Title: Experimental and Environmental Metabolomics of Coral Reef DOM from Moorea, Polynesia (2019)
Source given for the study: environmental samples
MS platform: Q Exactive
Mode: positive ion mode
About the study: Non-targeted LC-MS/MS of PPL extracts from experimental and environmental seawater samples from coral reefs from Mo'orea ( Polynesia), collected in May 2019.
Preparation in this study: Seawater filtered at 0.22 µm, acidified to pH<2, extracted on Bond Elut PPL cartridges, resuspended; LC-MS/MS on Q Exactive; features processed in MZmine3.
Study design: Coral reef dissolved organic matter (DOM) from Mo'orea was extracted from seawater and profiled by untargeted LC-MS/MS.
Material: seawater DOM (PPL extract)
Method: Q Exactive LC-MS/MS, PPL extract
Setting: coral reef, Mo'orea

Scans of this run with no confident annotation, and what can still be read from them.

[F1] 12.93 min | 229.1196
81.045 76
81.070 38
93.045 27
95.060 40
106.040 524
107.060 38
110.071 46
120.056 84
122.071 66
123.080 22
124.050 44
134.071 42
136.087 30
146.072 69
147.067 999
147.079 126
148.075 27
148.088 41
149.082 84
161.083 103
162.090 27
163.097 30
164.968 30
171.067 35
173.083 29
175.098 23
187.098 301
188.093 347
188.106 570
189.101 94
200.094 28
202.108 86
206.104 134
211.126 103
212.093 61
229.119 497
Tentative composition C11H13N6+.
Peak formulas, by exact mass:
  81.045 C4H5N2+
  106.040 C5H4N3+
  110.071 C5H8N3+
  120.056 C6H6N3+
  122.071 C6H8N3+
  134.071 C7H8N3+ (loss of C4H5N3)
  146.072 C8H8N3+ (loss of C3H5N3)
  147.067 C7H7N4+ (loss of C4H6N2)
  147.079 C8H9N3+•
  148.088 C8H10N3+ (loss of C3H3N3)
  149.082 C7H9N4+ (loss of C4H4N2)
  161.083 C8H9N4+ (loss of C3H4N2)
  187.098 C10H11N4+ (loss of CH2N2)
  188.093 C9H10N5+ (loss of C2H3N)
  188.106 C10H12N4+•
  202.108 C10H12N5+ (loss of HCN)
  212.093 C11H10N5+ (loss of NH3)
  229.119 C11H13N6+ (precursor)

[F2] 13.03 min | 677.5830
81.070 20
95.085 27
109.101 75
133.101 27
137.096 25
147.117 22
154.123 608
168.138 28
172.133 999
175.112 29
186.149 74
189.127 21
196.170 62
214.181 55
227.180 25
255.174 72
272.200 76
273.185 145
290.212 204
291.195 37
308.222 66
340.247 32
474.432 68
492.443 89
Candidate ion formulas, none certain: C41H77N2O5+ (100% of fragment height). If C41H77N2O5+: peaks explained: 492.443 C31H58NO3+, 474.432 C31H56NO2+, 308.222 C18H30NO3+, 290.212 C18H28NO2+, 273.185 C18H25O2+, 272.200 C18H26NO+, 255.174 C18H23O+, 214.181 C12H24NO2+, 196.170 C12H22NO+, 186.149 C10H20NO2+, 172.133 C9H18NO2+, 154.123 C9H16NO+, 109.101 C8H13+.

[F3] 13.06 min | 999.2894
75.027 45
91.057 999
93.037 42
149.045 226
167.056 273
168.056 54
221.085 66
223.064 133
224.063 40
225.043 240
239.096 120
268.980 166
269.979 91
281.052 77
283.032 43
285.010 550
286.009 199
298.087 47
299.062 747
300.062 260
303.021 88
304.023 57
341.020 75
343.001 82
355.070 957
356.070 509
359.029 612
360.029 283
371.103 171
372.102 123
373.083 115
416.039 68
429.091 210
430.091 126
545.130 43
Likely siloxane background ion.

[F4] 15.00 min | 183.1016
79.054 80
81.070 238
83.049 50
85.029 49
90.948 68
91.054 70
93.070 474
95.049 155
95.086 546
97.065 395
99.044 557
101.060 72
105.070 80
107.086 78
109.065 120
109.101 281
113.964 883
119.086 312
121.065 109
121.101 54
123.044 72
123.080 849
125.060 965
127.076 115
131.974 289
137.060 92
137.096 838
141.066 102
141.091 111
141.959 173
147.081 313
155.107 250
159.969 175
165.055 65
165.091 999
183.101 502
C10H15O3+; most likely C10H14O3 as [M+H]+. No structure assigned.
Peak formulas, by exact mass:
  79.054 C6H7+
  81.070 C6H9+
  83.049 C5H7O+
  85.029 C4H5O2+ (loss of C6H10O)
  91.054 C7H7+ (loss of C3H8O3)
  93.070 C7H9+ (loss of C3H6O3)
  95.049 C6H7O+ (loss of C4H8O2)
  95.086 C7H11+ (loss of C3H4O3)
  97.065 C6H9O+ (loss of C4H6O2)
  99.044 C5H7O2+ (loss of C5H8O)
  101.060 C5H9O2+ (loss of C5H6O)
  105.070 C8H9+ (loss of C2H6O3)
  107.086 C8H11+ (loss of C2H4O3)
  109.065 C7H9O+ (loss of C3H6O2)
  109.101 C8H13+ (loss of C2H2O3)
  119.086 C9H11+ (loss of CH2O2 + H2O)
  121.065 C8H9O+ (loss of C2H6O2)
  121.101 C9H13+ (loss of CH2O3)
  123.044 C7H7O2+ (loss of C3H8O)
  123.080 C8H11O+ (loss of C2H4O2)
  125.060 C7H9O2+ (loss of C3H6O)
  127.076 C7H11O2+ (loss of C3H4O)
  137.060 C8H9O2+ (loss of C2H6O)
  137.096 C9H13O+ (loss of CH2O2)
  141.091 C8H13O2+ (loss of C2H2O)
  147.081 C10H11O+ (loss of 2 H2O)
  155.107 C9H15O2+ (loss of CO)
  165.091 C10H13O2+ (loss of H2O)
  183.101 C10H15O3+ (precursor)
